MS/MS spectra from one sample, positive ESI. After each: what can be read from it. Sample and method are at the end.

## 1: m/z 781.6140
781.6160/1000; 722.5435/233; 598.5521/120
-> Ion C43H87N2NaO6P+, likely [M+Na]+ of C43H87N2O6P; structure open. Class: Sphingolipids. Estimated probability 0.90. RT 426 s.
Fragment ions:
  m/z 781.6160 C43H87N2NaO6P+ (precursor)
  m/z 722.5435 C40H78NNaO6P+

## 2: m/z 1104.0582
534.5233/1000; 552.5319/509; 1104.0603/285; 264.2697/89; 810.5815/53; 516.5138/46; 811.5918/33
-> Ion formula probably C70H139N2O6+. Much of the strong signal is not assigned to this ion. RT 429 s.

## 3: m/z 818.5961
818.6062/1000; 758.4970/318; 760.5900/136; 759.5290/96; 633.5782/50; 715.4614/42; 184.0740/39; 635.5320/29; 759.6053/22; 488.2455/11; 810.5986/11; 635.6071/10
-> Ion formula probably C48H85NO7P+. A better scan would help confirm this. RT 432 s.

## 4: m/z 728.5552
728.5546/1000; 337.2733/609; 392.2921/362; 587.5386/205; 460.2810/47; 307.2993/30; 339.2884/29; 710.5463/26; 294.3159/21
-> A weak lead: PE O-36:3, C41H78NO7P, [M+H]+. Estimated probability 0.52. RT 433 s.
Fragment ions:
  m/z 728.5546 C41H79NO7P+ (precursor)
  m/z 710.5463 C41H77NO6P+
  m/z 587.5386 C39H71O3+
  m/z 460.2810 C23H43NO6P+
  m/z 339.2884 C21H39O3+
  m/z 337.2733 C21H37O3+
  m/z 307.2993 C21H39O+

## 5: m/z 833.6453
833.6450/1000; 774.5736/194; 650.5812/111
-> Lipid SM 42:3;O2 (C47H91N2O6P, [M+Na]+); chains and positions are not fixed. Estimated probability 0.97. RT 434 s.
Fragment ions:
  m/z 833.6450 C47H91N2NaO6P+ (precursor)
  m/z 774.5736 C44H82NNaO6P+

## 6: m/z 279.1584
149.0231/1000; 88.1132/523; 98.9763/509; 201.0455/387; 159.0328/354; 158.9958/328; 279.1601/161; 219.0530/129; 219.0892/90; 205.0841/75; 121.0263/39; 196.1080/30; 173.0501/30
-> Likely calcium adduct ion: CaC10H27N2O4+. Estimated probability 0.73. RT 448 s.

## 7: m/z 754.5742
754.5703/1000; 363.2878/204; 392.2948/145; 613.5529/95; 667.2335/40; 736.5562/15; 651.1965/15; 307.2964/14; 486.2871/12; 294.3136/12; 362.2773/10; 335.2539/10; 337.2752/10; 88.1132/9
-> A weak lead: PE O-38:4, C43H80NO7P, [M+H]+. Estimated probability 0.59. RT 450 s.
Fragment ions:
  m/z 754.5703 C43H81NO7P+ (precursor)
  m/z 613.5529 C41H73O3+
  m/z 363.2878 C23H39O3+
  m/z 337.2752 C21H37O3+
  m/z 294.3136 C20H40N+
  m/z 88.1132 C5H14N+

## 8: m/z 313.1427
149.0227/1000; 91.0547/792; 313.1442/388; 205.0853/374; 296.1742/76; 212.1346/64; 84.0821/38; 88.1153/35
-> [M+H]+ of C19H20O4; probably Benzyl butyl phthalate, CCCCOC(=O)c1ccccc1C(=O)OCc1ccccc1 or a near isomer. Class: Benzene and substituted derivatives. Estimated probability 0.80. RT 451 s.
Fragment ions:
  m/z 313.1442 C19H21O4+ (precursor)
  m/z 205.0853 C12H13O3+
  m/z 149.0227 C8H5O3+
  m/z 91.0547 C7H7+
Structure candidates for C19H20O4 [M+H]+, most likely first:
  Benzyl butyl phthalate, CCCCOC(=O)c1ccccc1C(=O)OCc1ccccc1 44%
  something else 56%

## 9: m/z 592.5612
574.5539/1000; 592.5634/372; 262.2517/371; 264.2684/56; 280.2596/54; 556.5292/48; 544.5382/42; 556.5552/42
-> A weak lead: Cer 38:2;O2, C38H73NO3, [M+H]+. Estimated probability 0.59. RT 453 s.
Fragment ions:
  m/z 592.5634 C38H74NO3+ (precursor)
  m/z 574.5539 C38H72NO2+
  m/z 264.2684 C18H34N+
  m/z 262.2517 C18H32N+

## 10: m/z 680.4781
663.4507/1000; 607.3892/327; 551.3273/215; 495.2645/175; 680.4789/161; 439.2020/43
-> [M+NH4]+ of C42H63O4P, probably Tris(2,4-di-tert-butylphenyl)phosphate, CC(C)(C)c1ccc(OP(=O)(Oc2ccc(C(C)(C)C)cc2C(C)(C)C)Oc2ccc(C(C)(C)C)cc2C(C)(C)C)c(C(C)(C)C)c1. Class: Organic phosphoric acids and derivatives. Estimated probability 0.73. RT 454 s.
Fragment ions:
  m/z 680.4789 C42H67NO4P+ (precursor)
  m/z 663.4507 C42H64O4P+
  m/z 607.3892 C38H56O4P+
  m/z 551.3273 C34H48O4P+
  m/z 495.2645 C30H40O4P+
  m/z 439.2020 C26H32O4P+
Structure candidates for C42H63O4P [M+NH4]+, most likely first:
  Tris(2,4-di-tert-butylphenyl)phosphate, CC(C)(C)c1ccc(OP(=O)(Oc2ccc(C(C)(C)C)cc2C(C)(C)C)Oc2ccc(C(C)(C)C)cc2C(C)(C)C)c(C(C)(C)C)c1 73%
  tris(3,5-ditert-butylphenyl) phosphate, CC(C)(C)c1cc(OP(=O)(Oc2cc(C(C)(C)C)cc(C(C)(C)C)c2)Oc2cc(C(C)(C)C)cc(C(C)(C)C)c2)cc(C(C)(C)C)c1 4%
  something else 23%

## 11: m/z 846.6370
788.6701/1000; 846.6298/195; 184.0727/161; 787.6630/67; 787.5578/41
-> Ion formula probably C48H90NNaO7P+. A better scan would help confirm this. Much of the strong signal is not assigned to this ion. RT 455 s.

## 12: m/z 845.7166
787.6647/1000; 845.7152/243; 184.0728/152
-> Ion formula probably C48H97N2O9+. This ion alone may not settle the call. Estimated probability 0.57. RT 459 s.
Fragment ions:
  m/z 845.7152 C48H97N2O9+ (precursor)
  m/z 787.6647 C46H91O9+
  m/z 184.0728 C9H12O4+•

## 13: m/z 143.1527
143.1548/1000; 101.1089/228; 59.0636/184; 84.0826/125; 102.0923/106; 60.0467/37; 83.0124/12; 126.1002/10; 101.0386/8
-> Ion formula probably C8H19N2+. A better scan would help confirm this. RT 461 s.

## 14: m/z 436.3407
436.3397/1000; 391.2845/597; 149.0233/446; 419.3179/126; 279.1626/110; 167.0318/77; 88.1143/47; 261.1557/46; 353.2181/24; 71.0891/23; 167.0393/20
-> Ion C26H46NO4+, likely [M+NH4]+ of C26H42O4; structure open. Class: Benzene and substituted derivatives. A better scan would help confirm this. Estimated probability 0.80. RT 463 s.
Fragment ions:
  m/z 436.3397 C26H46NO4+ (precursor)
  m/z 419.3179 C26H43O4+
  m/z 391.2845 C24H39O4+
  m/z 149.0233 C8H5O3+

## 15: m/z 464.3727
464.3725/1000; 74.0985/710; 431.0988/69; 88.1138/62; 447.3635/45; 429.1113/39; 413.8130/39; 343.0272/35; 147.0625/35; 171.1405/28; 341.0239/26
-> Ion formula probably C28H50NO4+. A better scan would help confirm this. RT 463 s.

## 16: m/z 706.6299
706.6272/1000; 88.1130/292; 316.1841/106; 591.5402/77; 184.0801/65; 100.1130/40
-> By mass alone: 100.1130 C6H14N+, 88.1130 C5H14N+. RT 464 s.

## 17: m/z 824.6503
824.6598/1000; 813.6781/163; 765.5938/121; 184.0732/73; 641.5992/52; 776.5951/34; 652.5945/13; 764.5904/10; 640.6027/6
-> Ion formula probably C48H91NO7P+. RT 465 s.

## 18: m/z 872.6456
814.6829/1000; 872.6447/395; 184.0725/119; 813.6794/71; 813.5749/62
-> Ion formula C50H92NNaO7P+; adduct and structure open. Much of the strong signal is not assigned to this ion. RT 465 s.

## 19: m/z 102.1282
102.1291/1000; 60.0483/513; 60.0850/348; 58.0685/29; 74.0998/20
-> Ion formula probably C6H16N+. RT 466 s.

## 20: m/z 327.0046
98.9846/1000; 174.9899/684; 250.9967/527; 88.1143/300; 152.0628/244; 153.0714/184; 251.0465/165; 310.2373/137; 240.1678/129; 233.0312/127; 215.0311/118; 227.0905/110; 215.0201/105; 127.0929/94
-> Ion formula C9H19Cl3O4P+; adduct and structure open. A better scan would help confirm this. RT 466 s.

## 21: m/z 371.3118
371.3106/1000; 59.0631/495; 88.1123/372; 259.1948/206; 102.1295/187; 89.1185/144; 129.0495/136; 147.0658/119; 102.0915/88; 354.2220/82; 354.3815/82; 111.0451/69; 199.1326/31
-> By mass alone: 111.0451 C6H7O2+, 88.1123 C5H14N+. RT 466 s.

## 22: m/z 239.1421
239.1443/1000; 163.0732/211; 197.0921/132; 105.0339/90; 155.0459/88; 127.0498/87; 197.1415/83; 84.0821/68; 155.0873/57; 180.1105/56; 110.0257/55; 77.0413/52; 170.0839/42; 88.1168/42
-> Not annotated. RT 468 s.

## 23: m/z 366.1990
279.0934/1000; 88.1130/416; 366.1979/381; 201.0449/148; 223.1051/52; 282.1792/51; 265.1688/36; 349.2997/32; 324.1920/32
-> Tentative formulas, best first: C22H28N3S+ (63% of fragment height). If right, neutral C22H27N3S, [M+H]+. Under C22H28N3S+: assigned ions: 279.0934 C17H15N2S+, 88.1130 C5H14N+. RT 474 s.

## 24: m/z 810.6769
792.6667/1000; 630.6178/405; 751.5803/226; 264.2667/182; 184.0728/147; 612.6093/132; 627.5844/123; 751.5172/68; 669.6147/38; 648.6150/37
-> A weak lead: HexCer 42:2;O2, C48H91NO8, [M+H]+. Estimated probability 0.54. RT 475 s.
Fragment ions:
  m/z 792.6667 C48H90NO7+
  m/z 630.6178 C42H80NO2+
  m/z 612.6093 C42H78NO+
  m/z 264.2667 C18H34N+
  m/z 184.0728 C9H12O4+•

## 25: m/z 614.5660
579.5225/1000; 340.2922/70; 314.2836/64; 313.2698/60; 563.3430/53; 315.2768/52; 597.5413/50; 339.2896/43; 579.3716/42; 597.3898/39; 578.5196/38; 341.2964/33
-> Tentative formulas, best first: C37H76NO5+ (44% of fragment height). RT 479 s.

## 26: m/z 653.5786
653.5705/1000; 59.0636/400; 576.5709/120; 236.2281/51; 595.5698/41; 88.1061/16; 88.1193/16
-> Ion formula probably C39H77N2O5+. A better scan would help confirm this. RT 480 s.

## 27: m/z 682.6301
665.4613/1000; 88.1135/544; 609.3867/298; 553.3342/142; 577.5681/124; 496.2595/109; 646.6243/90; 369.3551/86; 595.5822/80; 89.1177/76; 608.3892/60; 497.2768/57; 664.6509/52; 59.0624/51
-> Ion formula C42H84NO5+; adduct and structure open. A better scan would help confirm this. RT 480 s.

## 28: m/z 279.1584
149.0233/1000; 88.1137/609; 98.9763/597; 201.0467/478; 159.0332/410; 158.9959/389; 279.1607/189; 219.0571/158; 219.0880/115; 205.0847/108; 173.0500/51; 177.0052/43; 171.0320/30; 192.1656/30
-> Likely calcium adduct ion: CaC10H27N2O4+. Estimated probability 0.73. RT 481 s.

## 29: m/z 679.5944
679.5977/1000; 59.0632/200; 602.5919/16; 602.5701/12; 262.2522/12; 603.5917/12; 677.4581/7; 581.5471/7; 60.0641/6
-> Ion formula probably C41H79N2O5+. This ion alone may not settle the call. RT 483 s.

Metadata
Organism or sample type: Homo sapiens
Material: plasma
Method: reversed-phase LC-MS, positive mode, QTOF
Clinical group: scleroderma with PAH
Treatment: rest
Study: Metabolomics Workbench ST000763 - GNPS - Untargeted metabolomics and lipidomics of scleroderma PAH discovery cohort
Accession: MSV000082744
